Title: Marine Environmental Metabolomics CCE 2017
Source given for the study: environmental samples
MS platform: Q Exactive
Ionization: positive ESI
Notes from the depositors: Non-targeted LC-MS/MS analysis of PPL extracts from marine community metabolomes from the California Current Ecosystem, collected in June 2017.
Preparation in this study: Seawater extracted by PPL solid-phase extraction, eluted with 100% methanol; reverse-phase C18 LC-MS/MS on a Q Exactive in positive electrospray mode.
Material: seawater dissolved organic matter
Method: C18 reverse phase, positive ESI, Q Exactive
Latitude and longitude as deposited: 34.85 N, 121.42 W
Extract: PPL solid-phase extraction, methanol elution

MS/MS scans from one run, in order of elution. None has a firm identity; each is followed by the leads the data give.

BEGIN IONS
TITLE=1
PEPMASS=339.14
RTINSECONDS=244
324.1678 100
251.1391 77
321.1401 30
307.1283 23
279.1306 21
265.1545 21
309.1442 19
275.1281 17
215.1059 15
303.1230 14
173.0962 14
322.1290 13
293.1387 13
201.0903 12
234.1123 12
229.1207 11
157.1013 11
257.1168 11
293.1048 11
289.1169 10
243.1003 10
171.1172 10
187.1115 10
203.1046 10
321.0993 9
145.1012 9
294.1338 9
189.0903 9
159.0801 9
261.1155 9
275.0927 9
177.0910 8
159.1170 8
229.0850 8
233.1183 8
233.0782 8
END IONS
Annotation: By mass alone: 171.1172 C13H15+, 159.1170 C12H15+.

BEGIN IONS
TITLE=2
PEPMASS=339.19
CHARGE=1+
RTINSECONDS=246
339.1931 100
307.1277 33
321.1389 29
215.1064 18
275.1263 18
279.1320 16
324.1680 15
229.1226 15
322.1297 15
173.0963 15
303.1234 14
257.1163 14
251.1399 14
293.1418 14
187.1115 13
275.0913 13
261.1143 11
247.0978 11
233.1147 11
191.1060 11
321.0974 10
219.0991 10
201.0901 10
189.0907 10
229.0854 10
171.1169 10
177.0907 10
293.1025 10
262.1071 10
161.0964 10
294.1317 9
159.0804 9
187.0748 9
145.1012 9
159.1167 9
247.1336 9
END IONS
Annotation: Reads as metal adduct ion. Confidence 0.58.

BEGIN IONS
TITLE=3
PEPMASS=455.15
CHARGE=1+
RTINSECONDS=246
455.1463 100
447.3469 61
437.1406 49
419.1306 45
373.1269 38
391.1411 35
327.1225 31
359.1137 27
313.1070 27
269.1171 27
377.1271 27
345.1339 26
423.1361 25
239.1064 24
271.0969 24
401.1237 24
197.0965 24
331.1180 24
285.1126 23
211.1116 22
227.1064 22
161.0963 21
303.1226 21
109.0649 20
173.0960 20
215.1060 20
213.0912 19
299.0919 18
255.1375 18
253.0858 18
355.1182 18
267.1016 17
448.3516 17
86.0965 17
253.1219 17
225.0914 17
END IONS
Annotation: Reads as metal adduct ion. Confidence 0.60.

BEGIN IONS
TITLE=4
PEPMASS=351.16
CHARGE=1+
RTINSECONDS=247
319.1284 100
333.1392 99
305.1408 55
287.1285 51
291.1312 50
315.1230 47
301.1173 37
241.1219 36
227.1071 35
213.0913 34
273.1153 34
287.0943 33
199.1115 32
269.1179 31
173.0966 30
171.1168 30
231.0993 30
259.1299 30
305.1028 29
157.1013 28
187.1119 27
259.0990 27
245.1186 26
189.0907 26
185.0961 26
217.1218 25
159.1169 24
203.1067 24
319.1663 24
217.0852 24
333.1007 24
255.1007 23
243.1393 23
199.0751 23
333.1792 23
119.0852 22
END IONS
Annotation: By mass alone: 171.1168 C13H15+, 159.1169 C12H15+, 119.0852 C9H11+.

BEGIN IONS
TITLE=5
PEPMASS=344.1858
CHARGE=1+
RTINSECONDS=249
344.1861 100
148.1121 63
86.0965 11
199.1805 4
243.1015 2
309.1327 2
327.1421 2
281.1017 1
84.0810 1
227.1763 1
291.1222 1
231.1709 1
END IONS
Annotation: By mass alone: 148.1121 C10H14N+, 86.0965 C5H12N+.

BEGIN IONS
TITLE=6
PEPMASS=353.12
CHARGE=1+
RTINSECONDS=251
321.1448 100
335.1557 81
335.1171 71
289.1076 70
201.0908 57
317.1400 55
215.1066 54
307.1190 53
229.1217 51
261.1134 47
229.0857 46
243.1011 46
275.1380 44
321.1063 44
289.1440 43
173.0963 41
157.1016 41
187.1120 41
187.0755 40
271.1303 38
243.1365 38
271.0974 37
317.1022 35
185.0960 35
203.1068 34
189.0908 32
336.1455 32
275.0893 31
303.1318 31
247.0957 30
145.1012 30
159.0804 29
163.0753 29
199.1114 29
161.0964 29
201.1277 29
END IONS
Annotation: Probably not a sample metabolite as such: calcium adduct ion, CaC15H25N2O3S+. Confidence 0.66.

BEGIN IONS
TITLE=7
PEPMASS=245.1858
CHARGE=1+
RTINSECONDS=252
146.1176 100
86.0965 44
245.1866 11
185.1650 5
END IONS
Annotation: By mass alone: 146.1176 C7H16NO2+, 86.0965 C5H12N+.

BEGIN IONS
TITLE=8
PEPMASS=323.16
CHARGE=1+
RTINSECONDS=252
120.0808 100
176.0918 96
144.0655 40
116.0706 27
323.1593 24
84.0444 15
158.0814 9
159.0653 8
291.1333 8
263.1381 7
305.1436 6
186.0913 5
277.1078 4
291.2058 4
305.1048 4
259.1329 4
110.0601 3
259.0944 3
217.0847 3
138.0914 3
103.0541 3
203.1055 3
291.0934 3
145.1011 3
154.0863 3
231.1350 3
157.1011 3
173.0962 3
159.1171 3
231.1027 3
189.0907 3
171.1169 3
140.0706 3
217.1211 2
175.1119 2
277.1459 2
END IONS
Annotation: By mass alone: 158.0814 C7H12NO3+, 144.0655 C6H10NO3+, 120.0808 C8H10N+, 116.0706 C5H10NO2+, 84.0444 C4H6NO+.

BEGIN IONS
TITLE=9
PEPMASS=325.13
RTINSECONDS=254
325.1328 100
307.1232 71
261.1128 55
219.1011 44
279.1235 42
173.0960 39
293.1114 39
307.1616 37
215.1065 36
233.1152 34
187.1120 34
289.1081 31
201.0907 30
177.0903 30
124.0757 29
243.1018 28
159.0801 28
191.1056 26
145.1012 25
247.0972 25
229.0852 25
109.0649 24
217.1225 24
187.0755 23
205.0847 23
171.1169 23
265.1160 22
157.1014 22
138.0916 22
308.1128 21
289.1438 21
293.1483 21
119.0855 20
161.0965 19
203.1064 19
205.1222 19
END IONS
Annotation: By mass alone: 171.1169 C13H15+, 138.0916 C8H12NO+, 124.0757 C7H10NO+, 119.0855 C9H11+, 109.0649 C7H9O+.

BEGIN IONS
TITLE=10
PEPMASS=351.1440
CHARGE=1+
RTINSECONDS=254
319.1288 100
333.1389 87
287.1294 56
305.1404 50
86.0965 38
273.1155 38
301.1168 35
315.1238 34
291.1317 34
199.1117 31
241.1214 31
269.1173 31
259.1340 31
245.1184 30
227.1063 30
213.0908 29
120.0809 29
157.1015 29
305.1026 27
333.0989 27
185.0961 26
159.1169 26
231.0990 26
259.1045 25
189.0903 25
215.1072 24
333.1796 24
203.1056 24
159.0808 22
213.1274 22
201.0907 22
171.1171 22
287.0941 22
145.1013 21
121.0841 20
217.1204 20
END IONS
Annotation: By mass alone: 171.1171 C13H15+, 159.1169 C12H15+, 120.0809 C8H10N+, 86.0965 C5H12N+.

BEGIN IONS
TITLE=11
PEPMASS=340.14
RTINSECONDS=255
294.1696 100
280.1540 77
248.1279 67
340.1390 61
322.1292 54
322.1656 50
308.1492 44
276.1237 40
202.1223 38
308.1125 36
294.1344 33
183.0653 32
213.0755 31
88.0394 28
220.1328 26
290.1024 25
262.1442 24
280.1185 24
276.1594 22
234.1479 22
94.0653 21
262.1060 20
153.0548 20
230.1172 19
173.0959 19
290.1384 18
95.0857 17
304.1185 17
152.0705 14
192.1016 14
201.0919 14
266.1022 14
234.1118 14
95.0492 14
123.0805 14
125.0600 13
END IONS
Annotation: By mass alone: 153.0548 C8H9O3+, 152.0705 C8H10NO2+, 95.0857 C7H11+, 94.0653 C6H8N+, 88.0394 C3H6NO2+.

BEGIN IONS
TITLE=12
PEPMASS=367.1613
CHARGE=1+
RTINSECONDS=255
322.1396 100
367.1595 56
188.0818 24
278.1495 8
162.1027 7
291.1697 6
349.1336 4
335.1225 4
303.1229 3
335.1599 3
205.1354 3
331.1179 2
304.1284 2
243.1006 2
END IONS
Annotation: By mass alone: 162.1027 C9H12N3+.

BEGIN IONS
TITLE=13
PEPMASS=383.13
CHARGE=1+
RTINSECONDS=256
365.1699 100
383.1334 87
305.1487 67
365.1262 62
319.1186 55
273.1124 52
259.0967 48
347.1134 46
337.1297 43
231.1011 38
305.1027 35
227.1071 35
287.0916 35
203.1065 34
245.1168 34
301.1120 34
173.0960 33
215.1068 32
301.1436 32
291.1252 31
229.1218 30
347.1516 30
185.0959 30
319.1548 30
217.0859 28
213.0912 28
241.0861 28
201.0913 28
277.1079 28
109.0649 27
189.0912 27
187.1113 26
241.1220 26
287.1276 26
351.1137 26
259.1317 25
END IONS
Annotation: Probably not a sample metabolite as such: calcium adduct ion, CaC18H28O4Cl+. Confidence 0.62.

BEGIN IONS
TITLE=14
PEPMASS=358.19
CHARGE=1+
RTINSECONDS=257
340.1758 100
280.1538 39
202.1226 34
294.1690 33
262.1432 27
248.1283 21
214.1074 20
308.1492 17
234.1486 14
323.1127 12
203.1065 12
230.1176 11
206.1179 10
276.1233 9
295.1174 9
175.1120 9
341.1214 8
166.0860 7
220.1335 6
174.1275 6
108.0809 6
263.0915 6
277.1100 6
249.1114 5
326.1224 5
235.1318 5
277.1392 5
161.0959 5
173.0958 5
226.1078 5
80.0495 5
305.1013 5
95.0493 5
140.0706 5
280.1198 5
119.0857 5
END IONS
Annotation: Probably not a sample metabolite as such: calcium adduct ion, CaC16H32NO5+. Confidence 0.53.

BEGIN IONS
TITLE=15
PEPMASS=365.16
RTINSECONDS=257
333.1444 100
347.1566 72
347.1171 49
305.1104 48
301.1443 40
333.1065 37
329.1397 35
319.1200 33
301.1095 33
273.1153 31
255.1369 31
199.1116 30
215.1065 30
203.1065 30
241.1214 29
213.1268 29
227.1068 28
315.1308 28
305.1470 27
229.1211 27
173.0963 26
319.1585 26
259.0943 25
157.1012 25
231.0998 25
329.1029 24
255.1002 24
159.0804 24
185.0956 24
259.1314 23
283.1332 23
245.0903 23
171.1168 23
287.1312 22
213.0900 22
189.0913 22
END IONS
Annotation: By mass alone: 171.1168 C13H15+.

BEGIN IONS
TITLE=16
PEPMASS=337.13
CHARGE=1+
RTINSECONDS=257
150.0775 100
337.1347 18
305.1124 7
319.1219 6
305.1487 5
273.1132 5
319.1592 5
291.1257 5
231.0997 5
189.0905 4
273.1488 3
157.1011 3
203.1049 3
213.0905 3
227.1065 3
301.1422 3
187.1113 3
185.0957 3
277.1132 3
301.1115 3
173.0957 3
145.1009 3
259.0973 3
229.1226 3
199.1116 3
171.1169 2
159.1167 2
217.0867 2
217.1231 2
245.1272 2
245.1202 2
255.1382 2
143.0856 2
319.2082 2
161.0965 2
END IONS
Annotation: Probably not a sample metabolite as such: calcium adduct ion, CaC14H26O5Na+. Confidence 0.58.
